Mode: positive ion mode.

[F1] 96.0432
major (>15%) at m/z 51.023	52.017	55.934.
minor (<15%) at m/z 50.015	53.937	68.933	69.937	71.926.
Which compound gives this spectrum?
Ion formula probably C5H6NO+. Some main peaks are unassigned, so the spectrum may be mixed. It comes off at 0.5 min.

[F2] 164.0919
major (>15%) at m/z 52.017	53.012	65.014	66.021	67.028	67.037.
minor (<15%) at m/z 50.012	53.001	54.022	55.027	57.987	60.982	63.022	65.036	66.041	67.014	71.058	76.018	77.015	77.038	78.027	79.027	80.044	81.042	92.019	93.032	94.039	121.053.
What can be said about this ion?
[M+H]+ of C7H9N5; best candidate, uncertain: 6-dimethylaminopurine, CN(C)c1ncnc2nc[nH]c12. It comes off at 0.6 min.
Ranked candidates for C7H9N5 [M+H]+: 6-dimethylaminopurine, CN(C)c1ncnc2nc[nH]c12, p=0.68; N,N-dimethylpurin-9-amine, CN(C)n1cnc2cncnc21, p=0.05; other, p=0.27
Peak formulas, by exact mass: 94.039 = C4H4N3+ loss of C3H6N2; 67.028 = C3H3N2+ loss of C4H7N3; 65.014 = C3HN2+ loss of C4H9N3; 53.012 = C2HN2+; 52.017 = C3H2N+

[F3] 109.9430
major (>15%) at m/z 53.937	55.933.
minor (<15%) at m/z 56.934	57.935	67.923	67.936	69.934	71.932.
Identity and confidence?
Reads as inorganic or metal-containing ion. It comes off at 0.3 min.

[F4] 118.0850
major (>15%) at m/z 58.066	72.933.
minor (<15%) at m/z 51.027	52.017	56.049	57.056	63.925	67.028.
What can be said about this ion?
Ion formula probably C5H12NO2+. Likely class: Carboxylic acids and derivatives. It comes off at 0.1 min.
Peak formulas, by exact mass: 58.066 = C3H8N+ loss of C2H4O2; 56.049 = C3H6N+ loss of C2H6O2; 52.017 = C3H2N+ loss of C2H10O2

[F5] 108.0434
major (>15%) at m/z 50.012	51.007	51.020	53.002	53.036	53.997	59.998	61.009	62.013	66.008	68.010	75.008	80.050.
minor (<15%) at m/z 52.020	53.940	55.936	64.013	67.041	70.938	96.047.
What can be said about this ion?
The ion is C6H6NO+. This scan alone may not settle the call. Some main peaks are unassigned, so the spectrum may be mixed. It comes off at 0.4 min.

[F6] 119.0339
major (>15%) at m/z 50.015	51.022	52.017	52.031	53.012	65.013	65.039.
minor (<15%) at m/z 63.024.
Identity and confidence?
Ion formula probably C5H3N4+. This scan alone may not settle the call. It comes off at 0.5 min.
Peak formulas, by exact mass: 65.013 = C3HN2+ loss of C2H2N2; 53.012 = C2HN2+ loss of C3H2N2; 52.017 = C3H2N+ loss of C2HN3

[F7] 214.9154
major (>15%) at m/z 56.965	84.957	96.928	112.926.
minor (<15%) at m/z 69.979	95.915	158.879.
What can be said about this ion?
Reads as inorganic or metal-containing ion. It comes off at 0.3 min.

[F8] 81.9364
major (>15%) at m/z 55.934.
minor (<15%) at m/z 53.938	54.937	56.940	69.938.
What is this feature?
Reads as inorganic or metal-containing ion. It comes off at 0.2 min.

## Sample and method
Organism or sample type: Antarctic bacteria
Acquired on: Agilent QTOF
Preparation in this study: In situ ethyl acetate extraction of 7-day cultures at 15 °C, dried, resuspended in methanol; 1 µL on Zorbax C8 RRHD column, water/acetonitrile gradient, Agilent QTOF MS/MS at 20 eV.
Run details: medium: IMA
Study: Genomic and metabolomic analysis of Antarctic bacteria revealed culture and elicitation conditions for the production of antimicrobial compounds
